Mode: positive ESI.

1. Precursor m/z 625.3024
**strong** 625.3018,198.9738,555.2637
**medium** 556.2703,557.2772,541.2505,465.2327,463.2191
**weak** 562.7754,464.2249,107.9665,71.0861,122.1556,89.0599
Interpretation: By mass alone: 89.0599 C4H9O2+, 71.0861 C5H11+. No confident formula. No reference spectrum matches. RT = 16.4 min

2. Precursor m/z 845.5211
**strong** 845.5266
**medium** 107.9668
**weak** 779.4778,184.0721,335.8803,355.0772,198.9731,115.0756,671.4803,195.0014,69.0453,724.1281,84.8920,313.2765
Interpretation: By mass alone: 115.0756 C6H11O2+, 69.0453 C3H5N2+. No confident formula. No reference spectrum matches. RT = 17.5 min

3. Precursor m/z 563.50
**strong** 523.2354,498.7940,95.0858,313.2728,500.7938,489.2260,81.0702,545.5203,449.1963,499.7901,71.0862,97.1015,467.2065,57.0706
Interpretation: By mass alone: 97.1015 C7H13+, 95.0858 C7H11+, 81.0702 C6H9+, 71.0862 C5H11+, 57.0706 C4H9+. No confident formula. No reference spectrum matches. RT = 16.5 min

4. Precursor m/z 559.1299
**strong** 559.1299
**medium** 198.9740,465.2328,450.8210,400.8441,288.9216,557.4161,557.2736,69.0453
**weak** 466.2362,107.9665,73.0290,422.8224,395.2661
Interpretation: By mass alone: 73.0290 C3H5O2+, 69.0453 C3H5N2+. No confident formula. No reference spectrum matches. RT = 15.9 min

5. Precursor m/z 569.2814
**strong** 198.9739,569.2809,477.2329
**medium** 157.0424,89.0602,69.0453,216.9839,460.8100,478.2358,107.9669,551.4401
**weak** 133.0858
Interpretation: By mass alone: 89.0602 C4H9O2+, 69.0453 C3H5N2+. No confident formula. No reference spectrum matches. RT = 17.6 min

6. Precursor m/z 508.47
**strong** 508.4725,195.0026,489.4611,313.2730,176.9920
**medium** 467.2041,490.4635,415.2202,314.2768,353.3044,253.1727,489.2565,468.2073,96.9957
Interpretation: No confident formula. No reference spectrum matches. RT = 17.4 min

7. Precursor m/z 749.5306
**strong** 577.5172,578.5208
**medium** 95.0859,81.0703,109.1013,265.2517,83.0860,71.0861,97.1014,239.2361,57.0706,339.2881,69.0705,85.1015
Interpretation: By mass alone: 109.1013 C8H13+, 97.1014 C7H13+, 95.0859 C7H11+, 85.1015 C6H13+, 83.0860 C6H11+, 81.0703 C6H9+, 71.0861 C5H11+, 69.0705 C5H9+, 57.0706 C4H9+. No confident formula. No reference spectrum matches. RT = 16.9 min

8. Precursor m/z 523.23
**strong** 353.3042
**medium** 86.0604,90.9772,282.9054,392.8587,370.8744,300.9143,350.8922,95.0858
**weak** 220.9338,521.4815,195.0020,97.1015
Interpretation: By mass alone: 95.0858 C7H11+, 86.0604 C4H8NO+. No confident formula. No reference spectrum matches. RT = 14.5 min

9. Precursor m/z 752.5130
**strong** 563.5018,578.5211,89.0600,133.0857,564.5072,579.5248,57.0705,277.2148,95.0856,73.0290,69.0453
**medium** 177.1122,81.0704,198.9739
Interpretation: By mass alone: 95.0856 C7H11+, 89.0600 C4H9O2+, 81.0704 C6H9+, 73.0290 C3H5O2+, 69.0453 C3H5N2+, 57.0705 C4H9+. Possible markers: 89.0600 (polyethylene glycol unit). No confident formula. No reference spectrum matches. RT = 17.7 min

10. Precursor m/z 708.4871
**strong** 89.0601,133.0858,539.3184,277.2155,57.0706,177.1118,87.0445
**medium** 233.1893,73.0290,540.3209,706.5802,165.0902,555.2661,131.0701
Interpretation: By mass alone: 89.0601 C4H9O2+, 87.0445 C4H7O2+, 73.0290 C3H5O2+, 57.0706 C4H9+. Possible markers: 89.0601 (polyethylene glycol unit). No confident formula. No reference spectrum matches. RT = 17.7 min

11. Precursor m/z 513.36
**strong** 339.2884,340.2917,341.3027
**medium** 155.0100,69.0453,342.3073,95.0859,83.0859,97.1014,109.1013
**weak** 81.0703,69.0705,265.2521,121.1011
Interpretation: By mass alone: 109.1013 C8H13+, 97.1014 C7H13+, 95.0859 C7H11+, 83.0859 C6H11+, 69.0453 C3H5N2+. No confident formula. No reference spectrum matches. RT = 16.7 min

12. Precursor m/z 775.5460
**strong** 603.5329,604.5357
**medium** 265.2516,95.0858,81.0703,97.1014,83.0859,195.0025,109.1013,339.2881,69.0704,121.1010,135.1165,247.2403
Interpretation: By mass alone: 135.1165 C10H15+, 121.1010 C9H13+, 109.1013 C8H13+, 97.1014 C7H13+, 95.0858 C7H11+, 83.0859 C6H11+, 81.0703 C6H9+, 69.0704 C5H9+. No confident formula. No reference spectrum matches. RT = 16.3 min

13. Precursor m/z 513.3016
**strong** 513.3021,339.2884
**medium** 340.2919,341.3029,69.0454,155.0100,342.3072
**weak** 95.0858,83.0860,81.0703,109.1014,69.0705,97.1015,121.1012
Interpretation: By mass alone: 95.0858 C7H11+, 69.0454 C3H5N2+. No confident formula. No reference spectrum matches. RT = 16.8 min

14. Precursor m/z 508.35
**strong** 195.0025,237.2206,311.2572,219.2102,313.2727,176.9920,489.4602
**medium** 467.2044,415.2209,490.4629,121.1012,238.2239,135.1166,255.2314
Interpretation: By mass alone: 135.1166 C10H15+, 121.1012 C9H13+. No confident formula. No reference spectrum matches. RT = 17.1 min

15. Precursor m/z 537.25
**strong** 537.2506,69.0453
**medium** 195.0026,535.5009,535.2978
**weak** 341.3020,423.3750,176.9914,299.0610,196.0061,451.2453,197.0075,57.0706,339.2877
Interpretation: By mass alone: 69.0453 C3H5N2+, 57.0706 C4H9+. No confident formula. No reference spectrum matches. RT = 17.4 min

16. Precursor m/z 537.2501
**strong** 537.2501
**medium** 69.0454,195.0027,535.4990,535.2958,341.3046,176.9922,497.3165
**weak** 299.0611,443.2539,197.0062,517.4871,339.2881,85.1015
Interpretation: By mass alone: 85.1015 C6H13+, 69.0454 C3H5N2+. No confident formula. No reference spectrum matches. RT = 17.0 min

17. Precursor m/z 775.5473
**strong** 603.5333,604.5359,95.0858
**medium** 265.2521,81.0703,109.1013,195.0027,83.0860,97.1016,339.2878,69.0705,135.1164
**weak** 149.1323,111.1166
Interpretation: By mass alone: 109.1013 C8H13+, 97.1016 C7H13+, 95.0858 C7H11+, 83.0860 C6H11+, 81.0703 C6H9+, 69.0705 C5H9+. No confident formula. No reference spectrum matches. RT = 14.8 min

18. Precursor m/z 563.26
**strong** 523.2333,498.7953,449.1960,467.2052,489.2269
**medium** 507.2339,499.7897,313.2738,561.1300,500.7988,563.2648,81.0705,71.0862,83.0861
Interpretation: By mass alone: 83.0861 C6H11+, 81.0705 C6H9+, 71.0862 C5H11+. No confident formula. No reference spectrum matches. RT = 15.9 min

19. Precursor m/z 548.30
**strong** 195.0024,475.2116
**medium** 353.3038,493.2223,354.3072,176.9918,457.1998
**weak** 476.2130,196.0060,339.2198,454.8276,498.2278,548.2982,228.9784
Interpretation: Tentative composition C25H49NaO9P+. The selected precursor is its M+1 isotope peak. RT = 14.7 min

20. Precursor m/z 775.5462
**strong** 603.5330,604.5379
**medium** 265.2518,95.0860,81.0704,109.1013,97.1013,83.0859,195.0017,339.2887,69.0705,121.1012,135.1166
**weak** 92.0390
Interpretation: By mass alone: 135.1166 C10H15+, 121.1012 C9H13+, 109.1013 C8H13+, 97.1013 C7H13+, 95.0860 C7H11+, 83.0859 C6H11+, 81.0704 C6H9+, 69.0705 C5H9+. No confident formula. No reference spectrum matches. RT = 15.2 min

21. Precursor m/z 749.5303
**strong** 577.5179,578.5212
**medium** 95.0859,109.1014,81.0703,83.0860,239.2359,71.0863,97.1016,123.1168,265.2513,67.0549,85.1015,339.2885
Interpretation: By mass alone: 123.1168 C9H15+, 109.1014 C8H13+, 97.1016 C7H13+, 95.0859 C7H11+, 85.1015 C6H13+, 83.0860 C6H11+, 81.0703 C6H9+, 71.0863 C5H11+, 67.0549 C5H7+. No confident formula. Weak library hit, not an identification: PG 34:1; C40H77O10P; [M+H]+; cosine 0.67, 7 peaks. RT = 15.8 min

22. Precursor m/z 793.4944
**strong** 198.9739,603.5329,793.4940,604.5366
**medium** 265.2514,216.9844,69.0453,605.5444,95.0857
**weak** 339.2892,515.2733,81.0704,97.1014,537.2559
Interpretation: By mass alone: 95.0857 C7H11+, 69.0453 C3H5N2+. No confident formula. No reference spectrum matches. RT = 16.9 min

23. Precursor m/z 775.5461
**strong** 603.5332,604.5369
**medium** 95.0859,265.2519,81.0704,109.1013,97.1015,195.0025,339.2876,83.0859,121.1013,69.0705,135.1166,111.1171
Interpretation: By mass alone: 135.1166 C10H15+, 121.1013 C9H13+, 111.1171 C8H15+, 109.1013 C8H13+, 97.1015 C7H13+, 95.0859 C7H11+, 83.0859 C6H11+, 81.0704 C6H9+, 69.0705 C5H9+. No confident formula. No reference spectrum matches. RT = 16.7 min

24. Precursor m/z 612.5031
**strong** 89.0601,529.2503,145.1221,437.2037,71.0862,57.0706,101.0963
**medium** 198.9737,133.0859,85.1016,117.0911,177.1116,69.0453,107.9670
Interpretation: By mass alone: 101.0963 C6H13O+, 89.0601 C4H9O2+, 85.1016 C6H13+, 71.0862 C5H11+, 69.0453 C3H5N2+, 57.0706 C4H9+. Possible markers: 89.0601 (polyethylene glycol unit). No confident formula. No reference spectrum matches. RT = 17.3 min

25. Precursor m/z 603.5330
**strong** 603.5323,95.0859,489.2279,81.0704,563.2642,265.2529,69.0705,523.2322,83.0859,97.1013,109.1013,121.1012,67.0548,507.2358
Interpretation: By mass alone: 121.1012 C9H13+, 109.1013 C8H13+, 97.1013 C7H13+, 95.0859 C7H11+, 83.0859 C6H11+, 81.0704 C6H9+, 69.0705 C5H9+, 67.0548 C5H7+. No confident formula. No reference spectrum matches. RT = 15.8 min

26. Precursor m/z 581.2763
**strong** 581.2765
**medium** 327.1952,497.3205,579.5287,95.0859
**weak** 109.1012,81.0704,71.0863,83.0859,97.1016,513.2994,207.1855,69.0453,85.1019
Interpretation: By mass alone: 109.1012 C8H13+, 97.1016 C7H13+, 95.0859 C7H11+, 85.1019 C6H13+, 83.0859 C6H11+, 81.0704 C6H9+, 71.0863 C5H11+, 69.0453 C3H5N2+. No confident formula. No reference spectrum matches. RT = 17.0 min

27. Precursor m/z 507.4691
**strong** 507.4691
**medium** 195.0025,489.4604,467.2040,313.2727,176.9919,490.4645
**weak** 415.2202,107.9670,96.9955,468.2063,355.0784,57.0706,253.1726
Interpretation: By mass alone: 57.0706 C4H9+. No confident formula. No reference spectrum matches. RT = 17.7 min

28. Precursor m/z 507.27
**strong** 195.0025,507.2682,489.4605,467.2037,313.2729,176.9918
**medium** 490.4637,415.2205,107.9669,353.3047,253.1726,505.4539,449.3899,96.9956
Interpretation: No confident formula. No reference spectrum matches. RT = 17.6 min

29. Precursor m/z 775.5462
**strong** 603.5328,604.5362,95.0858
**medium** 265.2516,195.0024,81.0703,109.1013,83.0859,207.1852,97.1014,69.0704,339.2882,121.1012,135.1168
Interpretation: By mass alone: 135.1168 C10H15+, 121.1012 C9H13+, 109.1013 C8H13+, 97.1014 C7H13+, 95.0858 C7H11+, 83.0859 C6H11+, 81.0703 C6H9+, 69.0704 C5H9+. No confident formula. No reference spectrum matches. RT = 17.6 min

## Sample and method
Species: Nostoc punctiforme
Acquired on: Q Exactive
Study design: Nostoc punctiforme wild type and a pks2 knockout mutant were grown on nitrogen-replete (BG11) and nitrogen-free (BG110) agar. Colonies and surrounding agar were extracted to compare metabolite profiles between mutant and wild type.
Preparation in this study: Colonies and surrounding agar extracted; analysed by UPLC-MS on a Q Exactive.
Genotype: pks2 knockout
Strain: ATCC 29133 (PCC 73102)
Extract: colony and surrounding agar
Title: Nostoc punctiforme ATCC 29133
